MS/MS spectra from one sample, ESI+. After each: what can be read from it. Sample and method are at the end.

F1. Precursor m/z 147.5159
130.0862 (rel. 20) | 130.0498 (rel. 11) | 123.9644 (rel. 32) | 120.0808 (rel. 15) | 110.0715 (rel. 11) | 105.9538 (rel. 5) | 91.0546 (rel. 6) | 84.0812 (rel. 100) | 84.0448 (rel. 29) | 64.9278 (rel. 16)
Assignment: Formula: undetermined. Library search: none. Elutes at 145 s.

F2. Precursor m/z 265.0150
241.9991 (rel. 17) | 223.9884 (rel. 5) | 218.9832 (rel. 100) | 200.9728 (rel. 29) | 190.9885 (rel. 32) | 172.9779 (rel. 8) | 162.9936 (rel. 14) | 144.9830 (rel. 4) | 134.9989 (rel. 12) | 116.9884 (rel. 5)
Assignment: Likely metal adduct ion. Estimated probability 0.66. Elutes at 143 s.

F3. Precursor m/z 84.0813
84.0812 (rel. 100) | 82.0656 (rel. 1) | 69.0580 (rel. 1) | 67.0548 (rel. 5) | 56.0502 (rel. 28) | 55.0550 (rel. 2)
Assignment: Losses from the precursor: NH3 to 67.0548, C2H4 to 56.0502. Fragments with one fitting formula: 67.0548 C5H7+, 56.0502 C3H6N+, 55.0550 C4H7+. Formula: undetermined. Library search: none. Elutes at 140 s.

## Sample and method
MS platform: q-exactive plus
Run type: pooled QC
Study: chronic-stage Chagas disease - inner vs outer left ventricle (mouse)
